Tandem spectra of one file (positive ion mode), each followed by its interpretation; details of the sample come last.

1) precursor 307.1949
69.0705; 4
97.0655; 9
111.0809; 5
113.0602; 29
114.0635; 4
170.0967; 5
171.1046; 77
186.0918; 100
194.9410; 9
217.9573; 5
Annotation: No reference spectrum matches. No formula scored well. Fragments with one fitting formula: 97.0655 C6H9O+. Retention time: 13.7 min.

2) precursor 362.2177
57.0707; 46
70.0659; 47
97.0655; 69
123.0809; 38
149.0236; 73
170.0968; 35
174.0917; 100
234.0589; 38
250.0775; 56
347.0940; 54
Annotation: Tentative composition C17H32NO7+. (p = 0.59). Retention time: 13.7 min.
Peak formulas, by exact mass: 57.0707 C4H9+; 97.0655 C6H9O+; 123.0809 C8H11O+; 149.0236 C8H5O3+

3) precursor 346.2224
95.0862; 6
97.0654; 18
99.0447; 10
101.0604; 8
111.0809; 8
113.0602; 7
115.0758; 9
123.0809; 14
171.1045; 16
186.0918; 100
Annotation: Tentative composition C17H32NO6+. (p = 0.51). Retention time: 13.7 min.
Peak formulas, by exact mass: 95.0862 C7H11+; 97.0654 C6H9O+; 99.0447 C5H7O2+; 101.0604 C5H9O2+; 111.0809 C7H11O+; 113.0602 C6H9O2+; 115.0758 C6H11O2+; 123.0809 C8H11O+; 186.0918 C12H12NO+

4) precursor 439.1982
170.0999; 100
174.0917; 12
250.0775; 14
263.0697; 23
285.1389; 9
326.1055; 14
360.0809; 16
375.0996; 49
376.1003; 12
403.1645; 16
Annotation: Tentative composition C23H27N4O5+. Retention time: 13.7 min.

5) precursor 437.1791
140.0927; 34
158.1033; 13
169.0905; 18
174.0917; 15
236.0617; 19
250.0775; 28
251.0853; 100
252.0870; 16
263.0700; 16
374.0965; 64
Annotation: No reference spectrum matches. No formula scored well. Retention time: 13.7 min.

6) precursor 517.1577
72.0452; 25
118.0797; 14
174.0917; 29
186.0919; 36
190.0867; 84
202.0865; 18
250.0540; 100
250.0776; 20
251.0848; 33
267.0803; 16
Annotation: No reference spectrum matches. No formula scored well. Fragments with one fitting formula: 72.0452 C3H6NO+. Retention time: 13.7 min.

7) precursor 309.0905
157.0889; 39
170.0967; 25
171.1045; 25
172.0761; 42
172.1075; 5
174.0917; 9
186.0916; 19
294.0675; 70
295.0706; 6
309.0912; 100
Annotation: [M+H]+ of C14H16N2O4S; best candidate, uncertain: CN(C)c1cccc2c(S(=O)(=O)NCC(=O)O)cccc12. (p = 0.59). Retention time: 13.7 min.
Structure candidates for C14H16N2O4S [M+H]+, most likely first: CN(C)c1cccc2c(S(=O)(=O)NCC(=O)O)cccc12 (0.59); other (0.41)
Peak formulas, by exact mass: 157.0889 C11H11N+•; 172.0761 C11H10NO+; 186.0916 C12H12NO+; 294.0675 C13H14N2O4S+•; 309.0912 C14H17N2O4S+ (precursor)

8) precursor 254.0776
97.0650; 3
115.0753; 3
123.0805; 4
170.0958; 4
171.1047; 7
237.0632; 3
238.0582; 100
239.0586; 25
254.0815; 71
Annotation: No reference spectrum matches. Ranked ion formulas (unconfirmed): C13H17ClNS+, score 0.10. Retention time: 13.7 min.

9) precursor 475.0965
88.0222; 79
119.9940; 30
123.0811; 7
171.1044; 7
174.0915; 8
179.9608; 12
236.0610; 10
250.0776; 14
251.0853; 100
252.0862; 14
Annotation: Tentative composition C25H19N2O6S+. Retention time: 13.7 min.

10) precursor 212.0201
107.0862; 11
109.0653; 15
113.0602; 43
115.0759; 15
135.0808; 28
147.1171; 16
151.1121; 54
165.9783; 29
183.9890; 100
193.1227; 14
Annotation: Tentative composition C9H10NOS2+. Some main peaks are unassigned, so the spectrum may be mixed. Retention time: 13.7 min.

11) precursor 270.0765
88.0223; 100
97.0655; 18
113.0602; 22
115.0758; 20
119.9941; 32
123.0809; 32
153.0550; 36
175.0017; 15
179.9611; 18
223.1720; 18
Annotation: Ion formula C15H12NO4+; adduct and structure open. This scan alone may not settle the call. Some main peaks are unassigned, so the spectrum may be mixed. Retention time: 13.7 min.

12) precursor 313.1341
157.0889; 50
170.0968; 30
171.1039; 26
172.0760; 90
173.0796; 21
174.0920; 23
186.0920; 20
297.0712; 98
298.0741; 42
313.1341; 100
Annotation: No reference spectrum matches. No formula scored well. Retention time: 13.7 min.

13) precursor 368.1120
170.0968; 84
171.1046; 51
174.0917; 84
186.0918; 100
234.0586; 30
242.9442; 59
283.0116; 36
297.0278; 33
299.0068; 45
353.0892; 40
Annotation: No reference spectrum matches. No formula scored well. Retention time: 13.7 min.

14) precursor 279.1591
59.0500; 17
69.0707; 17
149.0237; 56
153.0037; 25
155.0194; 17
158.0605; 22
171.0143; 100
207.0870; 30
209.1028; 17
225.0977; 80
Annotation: Tentative composition C16H23O4+. Some main peaks are unassigned, so the spectrum may be mixed. Retention time: 13.7 min.

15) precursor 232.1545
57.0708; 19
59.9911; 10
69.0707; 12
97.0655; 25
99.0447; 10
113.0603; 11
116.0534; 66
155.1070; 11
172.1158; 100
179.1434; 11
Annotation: Likely formula C11H18O4 ([M+NH4]+, ion C11H22NO4+). Some main peaks are unassigned, so the spectrum may be mixed. Retention time: 13.7 min.

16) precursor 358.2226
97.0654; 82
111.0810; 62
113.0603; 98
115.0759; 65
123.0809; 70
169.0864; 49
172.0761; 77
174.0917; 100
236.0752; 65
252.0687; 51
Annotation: Tentative composition C18H32NO6+. (p = 0.84). Retention time: 13.7 min.
Peak formulas, by exact mass: 97.0654 C6H9O+; 111.0810 C7H11O+; 113.0603 C6H9O2+; 115.0759 C6H11O2+; 123.0809 C8H11O+; 169.0864 C9H13O3+; 172.0761 C11H10NO+

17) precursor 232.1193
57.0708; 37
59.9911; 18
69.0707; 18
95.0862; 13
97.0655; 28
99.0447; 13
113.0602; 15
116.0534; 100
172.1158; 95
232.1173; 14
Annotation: Tentative composition C11H22NS2+. (p = 0.64). Retention time: 13.7 min.
Structure candidates for C11H21NS2 [M+H]+, most likely first: ethenyl N,N-dibutylcarbamodithioate, C=CSC(=S)N(CCCC)CCCC (0.20); other (0.80)
Peak formulas, by exact mass: 57.0708 C4H9+; 59.9911 CH2NS+; 69.0707 C5H9+; 95.0862 C7H11+; 116.0534 C5H10NS+; 172.1158 C9H18NS+; 232.1173 C11H22NS2+ (precursor)

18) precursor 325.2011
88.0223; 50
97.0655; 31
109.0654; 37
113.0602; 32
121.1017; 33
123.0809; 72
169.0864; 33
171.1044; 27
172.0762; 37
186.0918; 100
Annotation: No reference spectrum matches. No formula scored well. Fragments with one fitting formula: 123.0809 C8H11O+, 121.1017 C9H13+, 113.0602 C6H9O2+, 109.0654 C7H9O+, 97.0655 C6H9O+. Retention time: 13.7 min.

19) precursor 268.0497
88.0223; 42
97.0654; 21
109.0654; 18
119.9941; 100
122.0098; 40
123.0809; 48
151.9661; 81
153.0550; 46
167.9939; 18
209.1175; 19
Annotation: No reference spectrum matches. No formula scored well. Fragments with one fitting formula: 123.0809 C8H11O+, 109.0654 C7H9O+, 97.0654 C6H9O+. Retention time: 13.7 min.

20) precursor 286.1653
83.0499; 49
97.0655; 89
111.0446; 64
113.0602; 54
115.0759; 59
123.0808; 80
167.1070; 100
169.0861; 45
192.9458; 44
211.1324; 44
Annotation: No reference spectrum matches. Ranked ion formulas (unconfirmed): C14H24NO5+, score 0.79. Assuming C14H24NO5+: fragment formulas: 169.0861 C9H13O3+, 167.1070 C10H15O2+, 123.0808 C8H11O+, 115.0759 C6H11O2+, 113.0602 C6H9O2+, 111.0446 C6H7O2+, 97.0655 C6H9O+, 83.0499 C5H7O+. Retention time: 13.7 min.

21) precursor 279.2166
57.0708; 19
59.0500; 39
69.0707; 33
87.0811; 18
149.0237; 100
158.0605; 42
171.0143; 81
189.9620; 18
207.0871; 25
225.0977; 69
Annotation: Ion formula C14H31O5+; adduct and structure open. This scan alone may not settle the call. Some main peaks are unassigned, so the spectrum may be mixed. Retention time: 13.7 min.

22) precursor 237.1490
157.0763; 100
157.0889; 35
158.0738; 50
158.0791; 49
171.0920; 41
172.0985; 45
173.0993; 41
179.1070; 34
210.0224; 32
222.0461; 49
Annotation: Likely formula C14H20O3 ([M+H]+, ion C14H21O3+). Retention time: 13.7 min.

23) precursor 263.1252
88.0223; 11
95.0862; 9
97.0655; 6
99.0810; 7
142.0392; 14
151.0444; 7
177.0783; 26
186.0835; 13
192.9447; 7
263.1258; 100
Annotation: Tentative composition C10H19N2O6+. The call may need more than this one scan. Retention time: 13.7 min.

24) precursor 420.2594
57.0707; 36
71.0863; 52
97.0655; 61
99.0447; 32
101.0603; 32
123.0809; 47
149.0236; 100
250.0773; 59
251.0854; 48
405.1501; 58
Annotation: Tentative composition C20H38NO8+. (p = 0.57). Retention time: 13.7 min.
Peak formulas, by exact mass: 57.0707 C4H9+; 71.0863 C5H11+; 97.0655 C6H9O+; 99.0447 C5H7O2+; 101.0603 C5H9O2+; 123.0809 C8H11O+; 149.0236 C8H5O3+

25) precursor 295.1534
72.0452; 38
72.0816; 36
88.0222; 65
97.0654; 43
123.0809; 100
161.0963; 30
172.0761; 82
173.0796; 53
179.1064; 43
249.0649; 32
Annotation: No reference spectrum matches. No formula scored well. Fragments with one fitting formula: 123.0809 C8H11O+, 97.0654 C6H9O+, 72.0816 C4H10N+, 72.0452 C3H6NO+. Retention time: 13.7 min.

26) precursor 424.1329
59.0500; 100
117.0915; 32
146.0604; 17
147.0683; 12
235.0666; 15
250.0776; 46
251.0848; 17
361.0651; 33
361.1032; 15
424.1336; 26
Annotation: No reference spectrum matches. No formula scored well. Fragments with one fitting formula: 117.0915 C6H13O2+, 59.0500 C3H7O+. Retention time: 13.7 min.

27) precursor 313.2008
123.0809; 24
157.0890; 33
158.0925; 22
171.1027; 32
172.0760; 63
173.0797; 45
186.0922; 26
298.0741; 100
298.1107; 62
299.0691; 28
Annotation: Tentative composition C17H29O5+. Another ion of the same compound would help confirm this. Retention time: 13.8 min.

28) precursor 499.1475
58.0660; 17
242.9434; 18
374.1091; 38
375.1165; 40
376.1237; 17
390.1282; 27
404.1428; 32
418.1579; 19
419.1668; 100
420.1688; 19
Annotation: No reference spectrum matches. No formula scored well. Fragments with one fitting formula: 58.0660 C3H8N+. Retention time: 13.8 min.

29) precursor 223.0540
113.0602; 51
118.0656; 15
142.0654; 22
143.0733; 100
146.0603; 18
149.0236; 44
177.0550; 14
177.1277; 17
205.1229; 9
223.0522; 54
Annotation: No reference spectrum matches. No formula scored well. Fragments with one fitting formula: 142.0654 C10H8N+, 118.0656 C8H8N+. Retention time: 13.8 min.

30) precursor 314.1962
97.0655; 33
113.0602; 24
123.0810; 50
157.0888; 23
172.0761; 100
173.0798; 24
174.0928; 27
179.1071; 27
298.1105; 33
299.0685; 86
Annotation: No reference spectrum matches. No formula scored well. Fragments with one fitting formula: 123.0810 C8H11O+, 113.0602 C6H9O2+, 97.0655 C6H9O+. Retention time: 13.8 min.

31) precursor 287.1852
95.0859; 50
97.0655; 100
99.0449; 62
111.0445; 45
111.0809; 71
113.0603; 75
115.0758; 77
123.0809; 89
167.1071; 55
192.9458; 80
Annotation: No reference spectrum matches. No formula scored well. Fragments with one fitting formula: 123.0809 C8H11O+, 115.0758 C6H11O2+, 113.0603 C6H9O2+, 111.0809 C7H11O+, 111.0445 C6H7O2+, 99.0449 C5H7O2+, 97.0655 C6H9O+, 95.0859 C7H11+. Retention time: 13.8 min.

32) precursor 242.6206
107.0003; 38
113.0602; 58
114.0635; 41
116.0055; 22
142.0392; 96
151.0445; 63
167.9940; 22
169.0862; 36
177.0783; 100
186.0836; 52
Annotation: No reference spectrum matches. No formula scored well. Retention time: 13.8 min.

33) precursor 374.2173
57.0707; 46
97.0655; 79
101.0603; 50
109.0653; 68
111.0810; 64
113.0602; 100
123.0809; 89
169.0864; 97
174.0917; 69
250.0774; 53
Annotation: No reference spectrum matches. Ranked ion formulas (unconfirmed): C18H32NO7+, score 0.61. Assuming C18H32NO7+: peaks explained: 169.0864 C9H13O3+, 123.0809 C8H11O+, 113.0602 C6H9O2+, 111.0810 C7H11O+, 109.0653 C7H9O+, 101.0603 C5H9O2+, 97.0655 C6H9O+, 57.0707 C4H9+. Retention time: 13.8 min.

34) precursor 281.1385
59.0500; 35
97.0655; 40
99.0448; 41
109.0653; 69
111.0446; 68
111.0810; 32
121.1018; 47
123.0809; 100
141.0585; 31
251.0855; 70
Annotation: [M+H]+ of C15H20O5; best candidate, uncertain: Phaseic acid, CC(C=CC1(O)C2(C)COC1(C)CC(=O)C2)=CC(=O)O. (p = 0.54). Retention time: 13.8 min.
Structure candidates for C15H20O5 [M+H]+, most likely first: Phaseic acid, CC(C=CC1(O)C2(C)COC1(C)CC(=O)C2)=CC(=O)O (0.54); (8alpha)-sclerotiorumin B, COC1=CC(=O)OC1(C)C(C)CC1(C)OC=C(C)C1=O (0.15); CC(=CC(=O)O)C=C(O)C1(O)C(C)=CC(=O)CC1(C)C (0.03); other (0.28)
Peak formulas, by exact mass: 59.0500 C3H7O+; 97.0655 C6H9O+; 99.0448 C5H7O2+; 109.0653 C7H9O+; 111.0446 C6H7O2+; 111.0810 C7H11O+; 121.1018 C9H13+; 123.0809 C8H11O+

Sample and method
Source given for the study: environmental samples
Method: amino acid targeted analysis
Material: fracking fluid
Project: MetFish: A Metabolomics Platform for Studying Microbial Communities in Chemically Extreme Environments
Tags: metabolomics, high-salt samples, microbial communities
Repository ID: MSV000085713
